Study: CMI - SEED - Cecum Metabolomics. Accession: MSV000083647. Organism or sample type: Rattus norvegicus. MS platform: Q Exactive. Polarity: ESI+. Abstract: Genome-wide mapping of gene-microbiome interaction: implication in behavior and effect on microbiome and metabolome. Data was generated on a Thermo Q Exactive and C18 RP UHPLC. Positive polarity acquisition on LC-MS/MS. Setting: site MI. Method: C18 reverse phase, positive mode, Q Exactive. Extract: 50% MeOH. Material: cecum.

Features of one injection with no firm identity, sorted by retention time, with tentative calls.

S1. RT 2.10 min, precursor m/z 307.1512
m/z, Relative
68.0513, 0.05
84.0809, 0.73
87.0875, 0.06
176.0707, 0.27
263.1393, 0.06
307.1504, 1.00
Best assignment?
Fragments with one fitting formula: 84.0809 C5H10N+. Often a marker: 84.0809 (lysine or pipecolate immonium); isomers are possible.

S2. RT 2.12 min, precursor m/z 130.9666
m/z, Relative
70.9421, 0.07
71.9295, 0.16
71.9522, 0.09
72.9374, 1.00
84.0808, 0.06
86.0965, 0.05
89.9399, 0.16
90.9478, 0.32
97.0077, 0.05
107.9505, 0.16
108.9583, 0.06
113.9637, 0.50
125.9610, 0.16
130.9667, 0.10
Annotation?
Reads as inorganic or metal-containing ion.

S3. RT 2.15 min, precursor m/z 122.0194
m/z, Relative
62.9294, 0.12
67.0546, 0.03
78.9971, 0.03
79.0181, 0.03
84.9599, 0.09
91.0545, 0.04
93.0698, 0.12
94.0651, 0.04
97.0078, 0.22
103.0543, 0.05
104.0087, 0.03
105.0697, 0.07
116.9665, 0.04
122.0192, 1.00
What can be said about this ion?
Mass differences fit H2O to 104.0087.

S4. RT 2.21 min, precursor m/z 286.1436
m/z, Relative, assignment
84.0812, 0.07, C5H10N+
86.0965, 0.08, C5H12N+
101.0595, 0.16, C5H9O2+
142.1226, 0.08, 
186.0912, 0.61, C12H12NO+
218.2125, 0.07, 
263.7631, 0.07, 
270.0147, 0.07, 
276.7126, 0.08, 
286.1438, 1.00, C17H20NO3+ precursor
Identity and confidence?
Ion C17H20NO3+, likely [M+H]+ of C17H19NO3; structure open.

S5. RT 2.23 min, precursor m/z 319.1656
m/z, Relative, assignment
60.0184, 0.02, 
70.0654, 0.03, C4H8N+
84.0808, 0.04, C5H10N+
99.9825, 0.02, 
101.0603, 0.02, C5H9O2+
119.0603, 0.05, C7H7N2+
120.1350, 0.02, 
168.8993, 0.02, 
219.1126, 0.27, C12H15N2O2+
220.9504, 0.02, 
267.7907, 0.02, 
319.1649, 1.00, C17H23N2O4+ precursor
Best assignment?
Tentative composition C17H23N2O4+. This scan alone may not settle the call.

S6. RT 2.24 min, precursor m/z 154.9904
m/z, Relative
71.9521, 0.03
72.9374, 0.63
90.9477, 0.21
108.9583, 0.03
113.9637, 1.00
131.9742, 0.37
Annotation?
Reads as inorganic or metal-containing ion.

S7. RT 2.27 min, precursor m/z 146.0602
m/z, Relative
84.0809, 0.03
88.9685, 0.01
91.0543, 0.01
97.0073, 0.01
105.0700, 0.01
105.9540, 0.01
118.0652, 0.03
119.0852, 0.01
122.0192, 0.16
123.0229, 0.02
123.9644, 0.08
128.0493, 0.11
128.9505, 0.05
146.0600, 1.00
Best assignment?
Composition C9H8NO+; not identified further.

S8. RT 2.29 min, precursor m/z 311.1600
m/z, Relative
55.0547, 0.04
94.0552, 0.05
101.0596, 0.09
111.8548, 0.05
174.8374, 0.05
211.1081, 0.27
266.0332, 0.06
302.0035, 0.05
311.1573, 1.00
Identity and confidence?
Fragments with one fitting formula: 101.0596 C5H9O2+, 55.0547 C4H7+. Ranked ion formulas (unconfirmed): C15H23N2O5+ (47% of fragment height).

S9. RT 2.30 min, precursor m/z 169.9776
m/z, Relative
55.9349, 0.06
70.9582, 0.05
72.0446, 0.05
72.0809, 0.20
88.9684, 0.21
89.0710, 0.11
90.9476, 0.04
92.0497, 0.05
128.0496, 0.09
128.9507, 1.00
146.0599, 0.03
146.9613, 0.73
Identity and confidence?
Reads as inorganic or metal-containing ion.

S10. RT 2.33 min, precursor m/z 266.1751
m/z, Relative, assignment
66.0896, 0.02, 
77.0330, 0.02, 
141.0657, 0.02, 
193.7858, 0.02, 
194.1611, 0.03, 
204.1378, 0.16, C13H18NO+
266.1748, 1.00, C15H24NO3+ precursor
Annotation?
Ion C15H24NO3+, likely [M+H]+ of C15H23NO3; structure open.

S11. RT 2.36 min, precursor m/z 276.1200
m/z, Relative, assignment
52.9681, 0.04, 
55.0547, 0.18, C4H7+
70.0654, 0.07, C4H8N+
83.0490, 0.08, C5H7O+
87.9192, 0.04, 
98.9620, 0.05, 
101.0598, 0.29, C5H9O2+
123.0366, 0.06, 
176.0703, 0.86, C10H10NO2+
276.1225, 1.00, C15H18NO4+ precursor
Best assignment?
Ion C15H18NO4+, likely [M+H]+ of C15H17NO4; structure open.

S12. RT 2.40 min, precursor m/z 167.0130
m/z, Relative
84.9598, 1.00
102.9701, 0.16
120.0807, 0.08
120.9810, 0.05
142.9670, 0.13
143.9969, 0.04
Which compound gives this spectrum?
Likely calcium adduct ion: CaC5H7N2O2+.

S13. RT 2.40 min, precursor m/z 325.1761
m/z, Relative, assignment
55.0547, 0.04, C4H7+
83.0492, 0.02, C5H7O+
101.0597, 0.05, C5H9O2+
125.0708, 0.01, C6H9N2O+
126.0548, 0.02, C6H8NO2+
163.0865, 0.01, C9H11N2O+
189.1015, 0.01, C11H13N2O+
207.1128, 0.10, C11H15N2O2+
208.1159, 0.01, 
225.1235, 0.11, C11H17N2O3+
307.1652, 0.04, C16H23N2O4+
325.1754, 1.00, C16H25N2O5+ precursor
Which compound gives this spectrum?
Tentative composition C16H25N2O5+. This scan alone may not settle the call.

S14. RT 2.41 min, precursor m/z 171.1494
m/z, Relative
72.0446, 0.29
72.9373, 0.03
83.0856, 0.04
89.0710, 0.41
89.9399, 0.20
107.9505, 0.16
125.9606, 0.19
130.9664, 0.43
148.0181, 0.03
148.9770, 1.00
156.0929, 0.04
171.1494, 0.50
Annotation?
Tentative composition C9H19N2O+. Some main peaks are unassigned, so the spectrum may be mixed.

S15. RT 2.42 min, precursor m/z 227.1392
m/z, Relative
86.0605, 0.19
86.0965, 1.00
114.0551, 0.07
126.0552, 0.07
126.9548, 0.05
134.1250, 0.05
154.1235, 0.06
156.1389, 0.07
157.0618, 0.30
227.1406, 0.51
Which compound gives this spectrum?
Ranked ion formulas (unconfirmed): C11H19N2O3+ (64% of fragment height). The first would be C11H18N2O3 as [M+H]+. Assuming C11H19N2O3+: fragment formulas: 157.0618 C6H9N2O3+, 156.1389 C9H18NO+, 154.1235 C9H16NO+, 126.0552 C6H8NO2+, 114.0551 C5H8NO2+, 86.0965 C5H12N+, 86.0605 C4H8NO+.

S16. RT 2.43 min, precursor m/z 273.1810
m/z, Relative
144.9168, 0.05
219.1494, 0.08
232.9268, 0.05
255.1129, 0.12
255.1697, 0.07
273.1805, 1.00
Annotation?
Tentative composition C13H25N2O4+. This scan alone may not settle the call.

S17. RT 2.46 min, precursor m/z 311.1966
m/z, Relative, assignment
70.0656, 0.03, C4H8N+
86.0963, 0.03, C5H12N+
110.9658, 0.03, 
207.1127, 0.03, C11H15N2O2+
211.1445, 0.04, C11H19N2O2+
225.1236, 0.04, C11H17N2O3+
311.1956, 1.00, C16H27N2O4+ precursor
Annotation?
Ion C16H27N2O4+, likely [M+H]+ of C16H26N2O4; structure open.
Candidates for C16H26N2O4 [M+H]+, with the chance of each: CC(C)CC1C(=O)N2CCCC2C2(O)OC(C(C)C)C(=O)N12 0.30 | CC(C)CC1NC(=O)C(C(C)C)OC(=O)C2CCCN2C1=O (in silico) 0.04 | other 0.66

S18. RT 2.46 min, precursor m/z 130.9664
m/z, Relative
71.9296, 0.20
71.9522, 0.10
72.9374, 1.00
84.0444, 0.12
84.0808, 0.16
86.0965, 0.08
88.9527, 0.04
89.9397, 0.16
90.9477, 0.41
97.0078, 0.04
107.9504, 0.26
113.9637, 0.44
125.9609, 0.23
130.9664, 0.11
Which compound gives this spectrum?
Reads as inorganic or metal-containing ion.

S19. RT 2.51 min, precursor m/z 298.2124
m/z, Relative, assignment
58.8957, 0.03, 
71.0593, 0.04, 
103.0629, 0.04, 
110.0713, 0.84, C5H8N3+
123.0438, 0.56, C7H7O2+
137.0603, 0.06, C8H9O2+
149.0598, 0.17, C9H9O2+
156.0770, 0.24, C6H10N3O2+
163.0750, 0.07, C10H11O2+
175.0755, 0.25, 
211.0759, 0.05, 
218.1534, 0.18, C14H20NO+
252.2070, 0.27, C14H26N3O+
298.2123, 1.00, C15H28N3O3+ precursor
What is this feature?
Ion C15H28N3O3+, likely [M+H]+ of C15H27N3O3; structure open.

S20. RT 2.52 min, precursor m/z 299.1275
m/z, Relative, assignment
53.9066, 0.05, 
66.9574, 0.06, 
70.0655, 0.07, 
86.0962, 0.08, 
110.0713, 0.46, 
123.0440, 1.00, C7H7O2+
149.0597, 0.12, C9H9O2+
156.0768, 0.11, 
175.0757, 0.46, C11H11O2+
234.7463, 0.07, 
252.2072, 0.10, 
285.9210, 0.07, 
299.1270, 0.99, C18H19O4+ precursor
Annotation?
Composition C18H19O4+; not identified further. This scan alone may not settle the call.

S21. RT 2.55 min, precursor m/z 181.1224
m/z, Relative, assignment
56.9653, 0.15, 
93.0699, 0.08, C7H9+
107.0853, 0.17, C8H11+
116.0019, 0.05, 
116.9723, 0.17, 
121.1011, 1.00, C9H13+
135.0804, 0.03, 
135.1169, 0.15, C10H15+
136.0757, 0.09, 
140.0683, 0.17, 
163.1122, 0.04, 
181.1220, 0.04, C11H17O2+ precursor
What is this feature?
Ion C11H17O2+, likely [M+H]+ of C11H16O2; structure open.
Candidates for C11H16O2 [M+H]+, with the chance of each: Dihydroactinidiolide, CC1(C)CCCC2(C)OC(=O)C=C12 0.30 | 5,6,7a-trimethyl-3,3a,4,7-tetrahydro-1-benzofuran-2-one, CC1=C(C)CC2(C)OC(=O)CC2C1 0.08 | O=C1CC2CCCC3CCCC32O1 0.05 | 6,6,8-trimethyl-2-oxabicyclo[3.3.1]non-7-en-3-one, CC1=CC(C)(C)C2CC(=O)OC1C2 0.04 | 7-oxatricyclo[4.3.3.01,6]dodecan-8-one, O=C1CC23CCCCC2(CCC3)O1 0.03 | other 0.50

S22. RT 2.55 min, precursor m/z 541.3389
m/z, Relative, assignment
72.0810, 0.06, C4H10N+
84.0810, 0.06, C5H10N+
98.0966, 0.06, C6H12N+
100.0755, 0.03, 
107.0491, 0.03, 
112.1121, 0.41, C7H14N+
129.1386, 0.26, C7H17N2+
151.0751, 0.04, 
191.0702, 1.00, C11H11O3+
192.0727, 0.06, 
247.1436, 0.04, C14H19N2O2+
248.1281, 0.18, C14H18NO3+
377.2552, 0.12, C20H33N4O3+
541.3398, 0.43, C30H45N4O5+ precursor
Which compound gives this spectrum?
Ion C30H45N4O5+, likely [M+H]+ of C30H44N4O5; structure open.

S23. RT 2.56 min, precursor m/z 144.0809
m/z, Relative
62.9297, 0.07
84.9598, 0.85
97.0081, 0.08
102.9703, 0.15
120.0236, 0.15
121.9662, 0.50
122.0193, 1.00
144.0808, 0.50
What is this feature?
Tentative composition C10H10N+. May be an in-source fragment. Some main peaks are unassigned, so the spectrum may be mixed.

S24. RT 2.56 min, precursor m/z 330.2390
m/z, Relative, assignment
72.0811, 1.00, C4H10N+
84.0809, 0.07, C5H10N+
86.0963, 0.06, C5H12N+
123.0432, 0.05, C7H7O2+
171.1496, 0.60, C9H19N2O+
199.1453, 0.11, 
What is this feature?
Ion C16H32N3O4+, likely [M+H]+ of C16H31N3O4; structure open.
Candidates for C16H31N3O4 [M+H]+, with the chance of each: Val-Val-Leu, CC(C)CC(NC(=O)C(NC(=O)C(N)C(C)C)C(C)C)C(=O)O 0.29 | Val-Val-Ile, CCC(C)C(NC(=O)C(NC(=O)C(N)C(C)C)C(C)C)C(=O)O 0.18 | other 0.53

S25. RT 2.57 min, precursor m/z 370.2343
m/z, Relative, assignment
70.0653, 0.02, 
83.0604, 0.02, 
86.0964, 0.03, C5H12N+
95.0605, 0.03, C5H7N2+
97.0674, 0.02, 
110.0713, 0.50, C5H8N3+
112.0864, 0.02, 
156.0769, 0.19, C6H10N3O2+
165.7952, 0.02, 
251.0675, 0.02, 
324.2269, 0.17, 
370.2336, 1.00, C18H32N3O5+ precursor
Best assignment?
Tentative composition C18H32N3O5+.

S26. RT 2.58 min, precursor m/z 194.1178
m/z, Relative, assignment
58.0656, 0.20, C3H8N+
71.9521, 0.06, 
105.0698, 0.02, 
107.0495, 0.02, 
111.9683, 0.02, 
129.9786, 0.02, 
130.9891, 0.02, 
133.1010, 0.10, C10H13+
134.1048, 0.03, 
135.0440, 0.60, C8H7O2+
194.1175, 1.00, C11H16NO2+ precursor
What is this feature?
Tentatively (4-carboxyphenyl)methyl-trimethylazanium, C[N+](C)(C)Cc1ccc(C(=O)O)cc1 (C11H16NO2, [M]+).
Candidates for C11H16NO2 [M]+, with the chance of each: (4-carboxyphenyl)methyl-trimethylazanium, C[N+](C)(C)Cc1ccc(C(=O)O)cc1 0.56 | (3-carboxyphenyl)methyl-trimethylazanium, C[N+](C)(C)Cc1cccc(C(=O)O)c1 0.06 | other 0.38

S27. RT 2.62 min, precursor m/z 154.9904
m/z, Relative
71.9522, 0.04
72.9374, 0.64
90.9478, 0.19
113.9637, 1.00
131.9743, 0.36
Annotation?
Reads as inorganic or metal-containing ion.

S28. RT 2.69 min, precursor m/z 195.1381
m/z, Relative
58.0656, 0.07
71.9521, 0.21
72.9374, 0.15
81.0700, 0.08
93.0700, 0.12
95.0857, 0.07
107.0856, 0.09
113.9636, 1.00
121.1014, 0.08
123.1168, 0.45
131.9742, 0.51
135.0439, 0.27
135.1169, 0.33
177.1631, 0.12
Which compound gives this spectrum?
Ion C12H19O2+, likely [M+H]+ of C12H18O2; structure open. Some main peaks are unassigned, so the spectrum may be mixed.

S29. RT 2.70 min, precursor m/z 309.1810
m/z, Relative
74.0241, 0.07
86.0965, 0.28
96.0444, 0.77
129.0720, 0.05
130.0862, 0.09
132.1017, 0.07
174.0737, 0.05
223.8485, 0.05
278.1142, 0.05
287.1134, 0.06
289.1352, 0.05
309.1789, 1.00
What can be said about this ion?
Ranked ion formulas (unconfirmed): C16H25N2O4+ (62% of fragment height). The first would be C16H24N2O4 as [M+H]+. Assuming C16H25N2O4+: assigned ions: 132.1017 C6H14NO2+, 130.0862 C6H12NO2+, 96.0444 C5H6NO+, 86.0965 C5H12N+, 74.0241 C2H4NO2+.
